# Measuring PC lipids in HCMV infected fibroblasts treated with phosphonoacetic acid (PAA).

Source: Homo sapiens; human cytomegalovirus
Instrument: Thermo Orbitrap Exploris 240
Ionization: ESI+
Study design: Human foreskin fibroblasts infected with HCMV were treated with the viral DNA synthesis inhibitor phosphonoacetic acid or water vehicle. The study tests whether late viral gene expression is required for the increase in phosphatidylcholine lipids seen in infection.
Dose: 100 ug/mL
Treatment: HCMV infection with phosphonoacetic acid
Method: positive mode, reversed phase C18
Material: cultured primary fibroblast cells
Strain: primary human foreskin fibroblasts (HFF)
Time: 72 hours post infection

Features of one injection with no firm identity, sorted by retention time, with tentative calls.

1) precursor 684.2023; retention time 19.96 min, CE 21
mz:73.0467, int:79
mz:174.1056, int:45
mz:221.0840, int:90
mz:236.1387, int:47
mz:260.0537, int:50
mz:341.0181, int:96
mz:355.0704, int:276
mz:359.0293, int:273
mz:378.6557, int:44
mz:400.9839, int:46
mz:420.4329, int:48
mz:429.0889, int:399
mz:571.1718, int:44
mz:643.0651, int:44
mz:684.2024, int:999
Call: Likely siloxane background ion.

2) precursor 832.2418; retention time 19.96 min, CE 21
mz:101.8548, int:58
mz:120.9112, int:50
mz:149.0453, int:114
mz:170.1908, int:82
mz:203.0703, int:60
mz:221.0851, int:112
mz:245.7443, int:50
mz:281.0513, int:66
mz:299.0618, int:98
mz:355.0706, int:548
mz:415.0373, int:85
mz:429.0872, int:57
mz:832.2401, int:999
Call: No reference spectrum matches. Formula: undetermined.

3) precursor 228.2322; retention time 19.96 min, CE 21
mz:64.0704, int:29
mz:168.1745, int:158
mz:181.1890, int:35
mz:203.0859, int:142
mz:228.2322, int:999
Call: Ion formula probably C14H30NO+.

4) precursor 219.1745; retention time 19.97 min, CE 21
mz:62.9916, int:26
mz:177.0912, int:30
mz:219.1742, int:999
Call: Ion formula probably C15H23O+. This scan alone may not settle the call.

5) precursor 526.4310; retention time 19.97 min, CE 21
mz:70.0936, int:176
mz:89.0596, int:297
mz:92.8796, int:171
mz:98.8861, int:177
mz:133.0861, int:334
mz:158.9806, int:194
mz:177.1127, int:277
mz:209.1176, int:424, ion:C12H17O3+
mz:327.2006, int:412, ion:C14H31O8+
mz:393.9677, int:170
mz:526.4290, int:999, ion:C27H60NO8+ (precursor)
Call: Ion formula probably C27H60NO8+. The call may need more than this one scan.
Structure candidates for C27H56O8 [M+NH4]+, most likely first: CCCCCCCCCCCCCOCCOCCOCCOCCOCCOCCOCCO, p=0.13; CC(C)CCCCCCCCCCOCCOCCOCCOCCOCCOCCOCCO, p=0.10; other, p=0.77

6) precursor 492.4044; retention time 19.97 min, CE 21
mz:85.1013, int:47, ion:C6H13+
mz:102.1277, int:999, ion:C6H16N+
mz:492.4038, int:76, ion:C30H54NO4+ (precursor)
Call: Ion formula probably C30H54NO4+.

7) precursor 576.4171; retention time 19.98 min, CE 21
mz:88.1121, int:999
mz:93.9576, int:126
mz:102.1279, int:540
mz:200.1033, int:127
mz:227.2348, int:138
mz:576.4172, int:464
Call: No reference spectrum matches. Formula: undetermined.

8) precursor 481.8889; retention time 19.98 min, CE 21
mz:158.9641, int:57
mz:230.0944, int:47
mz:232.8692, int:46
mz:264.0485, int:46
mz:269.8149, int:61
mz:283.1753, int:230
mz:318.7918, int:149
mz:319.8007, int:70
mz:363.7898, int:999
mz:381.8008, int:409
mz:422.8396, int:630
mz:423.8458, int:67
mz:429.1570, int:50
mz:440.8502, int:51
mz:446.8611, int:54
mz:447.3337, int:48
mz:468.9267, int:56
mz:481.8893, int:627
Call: Likely inorganic or metal-containing ion.

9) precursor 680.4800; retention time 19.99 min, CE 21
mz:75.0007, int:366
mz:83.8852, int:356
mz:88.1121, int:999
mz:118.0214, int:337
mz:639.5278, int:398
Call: Ion formula C42H67NO4P+; adduct and structure open. Another ion of the same compound would help confirm this.

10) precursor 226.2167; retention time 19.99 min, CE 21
mz:63.0151, int:26
mz:64.0592, int:21
mz:64.9407, int:21
mz:86.0966, int:67, ion:C5H12N+
mz:100.1122, int:52, ion:C6H14N+
mz:101.1156, int:34
mz:102.1277, int:43, ion:C6H16N+
mz:123.1627, int:25
mz:126.1276, int:63, ion:C8H16N+
mz:154.1594, int:27, ion:C10H20N+
mz:166.1592, int:46, ion:C11H20N+
mz:184.1693, int:27, ion:C11H22NO+
mz:226.2166, int:999, ion:C14H28NO+ (precursor)
Call: Ion formula probably C14H28NO+. The spectrum may be mixed.

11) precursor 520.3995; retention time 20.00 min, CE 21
mz:69.0339, int:719, ion:C4H5O+
mz:102.1276, int:999, ion:C6H16N+
mz:136.9008, int:717
mz:313.8821, int:777
Call: Ion formula probably C31H54NO5+.

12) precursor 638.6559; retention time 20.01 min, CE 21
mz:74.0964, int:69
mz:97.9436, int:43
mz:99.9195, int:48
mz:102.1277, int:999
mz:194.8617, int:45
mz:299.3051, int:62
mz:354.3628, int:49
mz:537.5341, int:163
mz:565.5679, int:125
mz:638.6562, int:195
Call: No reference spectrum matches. Tentative formulas, best first: C40H84N3O2+ (score 0.64, explains 73%). Assuming C40H84N3O2+: fragments: 565.5679 C36H73N2O2+, 537.5341 C34H69N2O2+, 299.3051 C18H39N2O+, 102.1277 C6H16N+, 74.0964 C4H12N+.

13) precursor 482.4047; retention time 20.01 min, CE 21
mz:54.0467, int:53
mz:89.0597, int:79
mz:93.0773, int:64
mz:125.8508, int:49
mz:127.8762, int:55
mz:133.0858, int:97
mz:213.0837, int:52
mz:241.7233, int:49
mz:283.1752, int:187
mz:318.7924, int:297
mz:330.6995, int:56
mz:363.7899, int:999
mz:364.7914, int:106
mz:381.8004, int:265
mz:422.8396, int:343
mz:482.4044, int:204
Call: Ion formula probably C25H56NO7+. The call may need more than this one scan. Much of the strong signal is not assigned to this ion. The spectrum may be mixed.

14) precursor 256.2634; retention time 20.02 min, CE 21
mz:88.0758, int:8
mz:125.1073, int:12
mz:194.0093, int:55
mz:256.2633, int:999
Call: Ion formula C16H34NO+; adduct and structure open. May be an in-source fragment. The spectrum may be mixed.

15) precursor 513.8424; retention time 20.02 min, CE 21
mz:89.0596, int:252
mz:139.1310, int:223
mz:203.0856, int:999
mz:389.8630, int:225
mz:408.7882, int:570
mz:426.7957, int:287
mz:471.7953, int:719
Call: Likely inorganic or metal-containing ion.

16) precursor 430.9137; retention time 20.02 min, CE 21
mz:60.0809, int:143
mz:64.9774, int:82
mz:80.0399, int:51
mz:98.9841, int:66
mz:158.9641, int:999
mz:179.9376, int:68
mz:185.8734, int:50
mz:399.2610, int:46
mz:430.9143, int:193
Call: Likely inorganic or metal-containing ion. This scan alone may not settle the call. The spectrum may be mixed.

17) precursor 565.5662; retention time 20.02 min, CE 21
mz:74.0664, int:27
mz:77.1034, int:26
mz:136.1435, int:24
mz:167.1676, int:25
mz:240.8686, int:30
mz:250.9199, int:23
mz:260.2850, int:25
mz:281.2949, int:137, ion:C18H37N2+
mz:282.2789, int:254, ion:C18H36NO+
mz:299.3057, int:186, ion:C18H39N2O+
mz:309.3264, int:97, ion:C20H41N2+
mz:310.3102, int:221, ion:C20H40NO+
mz:327.3369, int:167, ion:C20H43N2O+
mz:460.0782, int:34
mz:565.5661, int:999, ion:C36H73N2O2+ (precursor)
Call: [M+H]+ of C36H72N2O2; probably N-[2-(hexadecanoylamino)ethyl]octadecanamide, CCCCCCCCCCCCCCCCCC(=O)NCCNC(=O)CCCCCCCCCCCCCCC or a near isomer.
Structure candidates for C36H72N2O2 [M+H]+, most likely first: N-[2-(hexadecanoylamino)ethyl]octadecanamide, CCCCCCCCCCCCCCCCCC(=O)NCCNC(=O)CCCCCCCCCCCCCCC, p=0.72; other, p=0.28

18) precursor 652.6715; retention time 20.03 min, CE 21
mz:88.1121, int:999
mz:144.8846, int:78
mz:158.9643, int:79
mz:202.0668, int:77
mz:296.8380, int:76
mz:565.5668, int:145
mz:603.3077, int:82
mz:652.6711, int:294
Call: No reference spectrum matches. Tentative formulas, best first: C41H86N3O2+ (score 0.23, explains 50%).

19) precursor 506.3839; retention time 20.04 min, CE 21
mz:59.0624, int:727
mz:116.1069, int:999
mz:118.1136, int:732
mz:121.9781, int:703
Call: Ion formula probably C30H52NO5+. Much of the strong signal is not assigned to this ion.

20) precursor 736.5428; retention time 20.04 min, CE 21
mz:102.1281, int:30, ion:C6H16N+
mz:290.1473, int:28
mz:409.9844, int:28
mz:445.5201, int:29
mz:495.2665, int:48, ion:C35H36NaO+
mz:551.3292, int:134, ion:C39H44NaO+
mz:574.4624, int:30
mz:575.1745, int:27
mz:607.3909, int:138, ion:C43H52NaO+
mz:655.1276, int:32
mz:657.2990, int:31
mz:663.4556, int:126
mz:736.5431, int:999, ion:C51H71NNaO+ (precursor)
Call: Ion formula probably C51H71NNaO+. This scan alone may not settle the call.

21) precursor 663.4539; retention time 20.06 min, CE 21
mz:439.2032, int:64, ion:C26H32O4P+
mz:495.2656, int:536, ion:C30H40O4P+
mz:496.2679, int:17
mz:551.3281, int:605, ion:C34H48O4P+
mz:552.3325, int:17
mz:607.3907, int:505, ion:C38H56O4P+
mz:608.3910, int:13
mz:663.4534, int:999, ion:C42H64O4P+ (precursor)
Call: Likely Tris(2,4-di-tert-butylphenyl)phosphate, CC(C)(C)c1ccc(OP(=O)(Oc2ccc(C(C)(C)C)cc2C(C)(C)C)Oc2ccc(C(C)(C)C)cc2C(C)(C)C)c(C(C)(C)C)c1 (C42H63O4P, [M+H]+). Likely class: Organic phosphoric acids and derivatives.
Structure candidates for C42H63O4P [M+H]+, most likely first: Tris(2,4-di-tert-butylphenyl)phosphate, CC(C)(C)c1ccc(OP(=O)(Oc2ccc(C(C)(C)C)cc2C(C)(C)C)Oc2ccc(C(C)(C)C)cc2C(C)(C)C)c(C(C)(C)C)c1, p=0.81; other, p=0.19

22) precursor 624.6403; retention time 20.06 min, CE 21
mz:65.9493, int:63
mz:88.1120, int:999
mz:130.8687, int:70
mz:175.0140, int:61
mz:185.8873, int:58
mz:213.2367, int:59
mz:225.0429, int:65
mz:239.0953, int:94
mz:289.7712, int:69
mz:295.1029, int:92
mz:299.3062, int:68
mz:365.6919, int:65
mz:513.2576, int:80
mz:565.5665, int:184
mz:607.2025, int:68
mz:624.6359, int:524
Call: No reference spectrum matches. Formula: undetermined. Precursor loses C3H9N to 565.5665.

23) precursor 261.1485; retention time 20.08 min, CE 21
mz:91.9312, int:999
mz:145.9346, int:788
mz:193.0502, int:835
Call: Ion formula C16H21O3+; adduct and structure open. Another ion of the same compound would help confirm this.

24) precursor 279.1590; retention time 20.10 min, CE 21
mz:57.0699, int:70, ion:C4H9+
mz:71.0855, int:79, ion:C5H11+
mz:149.0231, int:999, ion:C8H5O3+
mz:167.0338, int:384, ion:C8H7O4+
mz:279.1581, int:56, ion:C16H23O4+ (precursor)
Call: Tentatively MEHP, CCCCC(CC)COC(=O)c1ccccc1C(=O)O (C16H22O4, [M+H]+). Likely class: Benzene and substituted derivatives.
Structure candidates for C16H22O4 [M+H]+, most likely first: MEHP, CCCCC(CC)COC(=O)c1ccccc1C(=O)O, p=0.67; Octyl hydrogen phthalate, CCCCCCCCOC(=O)c1ccccc1C(=O)O, p=0.04; other, p=0.29

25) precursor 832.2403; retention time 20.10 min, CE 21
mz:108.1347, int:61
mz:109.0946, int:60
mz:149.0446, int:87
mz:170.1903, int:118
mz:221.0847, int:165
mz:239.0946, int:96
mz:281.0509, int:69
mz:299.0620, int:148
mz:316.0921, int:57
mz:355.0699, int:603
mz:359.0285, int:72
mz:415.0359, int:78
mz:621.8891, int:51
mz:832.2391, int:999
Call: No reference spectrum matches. Formula: undetermined.
